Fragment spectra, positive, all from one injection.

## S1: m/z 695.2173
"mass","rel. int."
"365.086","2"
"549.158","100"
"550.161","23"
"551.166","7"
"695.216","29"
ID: Tentative formulas, best first: C30H40NaO17+, score 0.14. Neutral losses: C6H10O4 to 549.158. Elutes at 3.5 min.

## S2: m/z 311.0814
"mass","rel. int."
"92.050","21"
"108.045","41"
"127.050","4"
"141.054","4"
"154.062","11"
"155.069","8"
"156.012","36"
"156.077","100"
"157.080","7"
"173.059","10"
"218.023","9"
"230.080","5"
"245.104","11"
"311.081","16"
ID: [M+H]+ of C12H14N4O4S, probably Sulfadimethoxine, COc1cc(NS(=O)(=O)c2ccc(N)cc2)nc(OC)n1. Class: Benzene and substituted derivatives. Elutes at 3.9 min.
Annotated peaks: 311.081 precursor; 245.104 C12H13N4O2+ (H2O2S lost); 218.023 C6H8N3O4S+ (C6H7N lost); 156.077 C6H10N3O2+; 156.012 C6H6NO2S+; 154.062 C6H8N3O2+; 127.050 C5H7N2O2+; 108.045 C6H6NO+; 92.050 C6H6N+
Chance of each structure for C12H14N4O4S [M+H]+: Sulfadimethoxine, COc1cc(NS(=O)(=O)c2ccc(N)cc2)nc(OC)n1 (0.79); sulphamoprine, COc1cc(OC)nc(NS(=O)(=O)c2ccc(N)cc2)n1 (0.09); Sulfadoxine, COc1ncnc(NS(=O)(=O)c2ccc(N)cc2)c1OC (0.05); none of these (0.07)

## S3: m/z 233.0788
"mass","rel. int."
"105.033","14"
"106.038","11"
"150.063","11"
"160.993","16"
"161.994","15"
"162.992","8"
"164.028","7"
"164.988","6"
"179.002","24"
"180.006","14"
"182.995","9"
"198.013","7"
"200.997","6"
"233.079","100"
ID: Ion formula C11H14NaO4+; adduct and structure open. Elutes at 3.7 min.

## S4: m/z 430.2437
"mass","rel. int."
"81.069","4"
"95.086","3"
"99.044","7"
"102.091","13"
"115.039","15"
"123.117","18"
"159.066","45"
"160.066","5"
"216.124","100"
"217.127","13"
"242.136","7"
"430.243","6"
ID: [M+H]+ of C21H35NO8, probably COC(=O)CCC(=O)OCCN1C(C)(C)CC(OC(=O)CCC(=O)OC)CC1(C)C. Elutes at 3.4 min.
Annotated peaks: 430.243 precursor; 216.124 C10H18NO4+; 159.066 C7H11O4+; 123.117 C9H15+; 115.039 C5H7O3+; 102.091 C5H12NO+; 99.044 C5H7O2+
Chance of each structure for C21H35NO8 [M+H]+: COC(=O)CCC(=O)OCCN1C(C)(C)CC(OC(=O)CCC(=O)OC)CC1(C)C (0.78); none of these (0.22)

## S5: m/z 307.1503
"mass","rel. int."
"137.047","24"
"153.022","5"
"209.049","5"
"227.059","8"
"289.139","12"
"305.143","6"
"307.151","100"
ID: Tentative composition C15H24NaO5+. This scan alone may not settle the call. Elutes at 3.6 min.

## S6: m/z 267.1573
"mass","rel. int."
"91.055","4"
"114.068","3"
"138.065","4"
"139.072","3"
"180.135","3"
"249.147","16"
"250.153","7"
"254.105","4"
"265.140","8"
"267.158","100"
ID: Tentatively Brassylic acid, O=C(O)CCCCCCCCCCCC(=O)O or a related isomer (C13H24O4, [M+Na]+). Elutes at 3.4 min.
Annotated peaks: 267.158 precursor; 249.147 C13H22NaO3+ (H2O lost); 139.072 C6H12NaO2+; 91.055 C7H7+
Chance of each structure for C13H24O4 [M+Na]+: Brassylic acid, O=C(O)CCCCCCCCCCCC(=O)O (0.38); 7-Megastigmene-3,5,6,9-tetraol, CC(O)C=CC1(O)C(C)(C)CC(O)CC1(C)O (0.03); none of these (0.59)

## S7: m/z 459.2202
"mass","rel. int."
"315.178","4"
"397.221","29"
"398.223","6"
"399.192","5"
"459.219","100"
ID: Ion C20H36NaO10+, likely [M+Na]+ of C20H36O10; structure open. This scan alone may not settle the call. Elutes at 4.4 min.
Annotated peaks: 459.219 precursor; 397.221 C19H34NaO7+ (CH2O3 lost)

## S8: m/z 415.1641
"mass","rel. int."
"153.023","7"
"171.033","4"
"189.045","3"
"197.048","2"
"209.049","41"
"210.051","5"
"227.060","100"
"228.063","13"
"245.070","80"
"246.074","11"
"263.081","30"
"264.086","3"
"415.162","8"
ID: Likely metal adduct ion. This scan alone may not settle the call. Elutes at 3.6 min.

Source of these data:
Sample origin: Homo sapiens
Mass spectrometer: maXis
Clinical group: pregnant
Treatment: after probiotic supplement
Material: vaginal swab
Method: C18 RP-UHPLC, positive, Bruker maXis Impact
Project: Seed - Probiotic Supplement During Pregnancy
